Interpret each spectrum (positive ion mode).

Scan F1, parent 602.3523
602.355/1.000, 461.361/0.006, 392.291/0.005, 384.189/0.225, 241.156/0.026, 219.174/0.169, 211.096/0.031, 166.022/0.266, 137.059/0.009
[M+Na]+ of C34H49N3O5, probably Cn1c(=O)n(Cc2cc(C(C)(C)C)c(O)c(C(C)(C)C)c2)c(=O)n(Cc2cc(C(C)(C)C)c(O)c(C(C)(C)C)c2)c1=O. Likely class: Benzene and substituted derivatives. tR 1490 s.
Annotated peaks: 166.022: C4H5N3NaO3+ | 211.096: C11H15O4+ | 219.174: C15H23O+ from *Cc1cc(C(C)(C)C)c(O)c(C(C)(C)C)c1 | 241.156: C15H22NaO+ | 384.189: C19H27N3NaO4+ | 602.355: C34H49N3NaO5+ (precursor)
Structure candidates for C34H49N3O5 [M+Na]+, most likely first: 0.77 Cn1c(=O)n(Cc2cc(C(C)(C)C)c(O)c(C(C)(C)C)c2)c(=O)n(Cc2cc(C(C)(C)C)c(O)c(C(C)(C)C)c2)c1=O | 0.23 not listed

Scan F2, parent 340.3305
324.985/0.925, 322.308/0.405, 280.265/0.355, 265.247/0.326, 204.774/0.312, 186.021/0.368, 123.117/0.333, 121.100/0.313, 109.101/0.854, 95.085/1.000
Ion formula probably C20H42N3O+. This scan alone may not settle the call. tR 1491 s.

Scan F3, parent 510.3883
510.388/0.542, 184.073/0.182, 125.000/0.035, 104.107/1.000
Likely the lipid LPC O-18:0 (C26H56NO6P, [M+H]+). tR 1488 s.
Annotated peaks: 104.107: C5H14NO+ | 184.073: C5H15NO4P+ | 510.388: C26H57NO6P+ (precursor)

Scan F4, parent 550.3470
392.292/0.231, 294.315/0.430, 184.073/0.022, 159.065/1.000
[M+H]+ of C27H52NO8P; a weak lead is CCCCCCCCCCCCC=COCC(COP(=O)(O)OCCNC(=O)CCCCC)OC(C)=O or something close to it. Likely class: Glycerophospholipids. tR 1482 s.
Annotated peaks: 159.065: C7H11O4+ | 294.315: C20H40N+ | 392.292: C20H43NO4P+

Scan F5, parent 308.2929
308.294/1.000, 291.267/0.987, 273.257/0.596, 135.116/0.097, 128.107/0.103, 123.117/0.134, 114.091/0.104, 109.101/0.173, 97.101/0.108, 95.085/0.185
Likely the lipid FA 20:2 amide (C20H37NO, [M+H]+). tR 1514 s.
Annotated peaks: 95.085: C7H11+ | 97.101: C7H13+ | 109.101: C8H13+ | 114.091: C6H12NO+ | 123.117: C9H15+ | 128.107: C7H14NO+ | 135.116: C10H15+ | 273.257: C20H33+ loss of H2O + NH3 | 291.267: C20H35O+ loss of NH3 | 308.294: C20H38NO+ (precursor)

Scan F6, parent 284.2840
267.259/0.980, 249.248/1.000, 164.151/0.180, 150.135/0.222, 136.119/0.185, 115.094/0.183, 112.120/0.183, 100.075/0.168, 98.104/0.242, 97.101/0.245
Mass differences fit NH3 to 267.259, H2O + NH3 to 249.248. tR 1487 s.

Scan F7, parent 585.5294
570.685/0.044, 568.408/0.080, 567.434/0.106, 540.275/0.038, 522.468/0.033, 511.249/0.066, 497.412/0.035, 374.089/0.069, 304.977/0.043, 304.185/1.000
Ion formula probably C36H70N2NaO2+. Another ion of the same compound would help confirm this. tR 1486 s.

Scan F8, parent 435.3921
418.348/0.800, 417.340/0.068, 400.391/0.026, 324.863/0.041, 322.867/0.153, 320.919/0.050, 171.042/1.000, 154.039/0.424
Composition C27H51N2O2+; not identified further. This scan alone may not settle the call. Some main peaks are unassigned, so the spectrum may be mixed. tR 1516 s.

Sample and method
Organism or sample type: Mus musculus
MS platform: LTQ Orbitrap Velos
This injection: strain: C57BL/6J; material: brain cortex; treatment: wild-type West Nile virus; method: LC-MS/MS lipidomics, positive mode, C18 150 mm; extract: MPLEx chloroform/methanol, lipid phase; time: 6 days
Title: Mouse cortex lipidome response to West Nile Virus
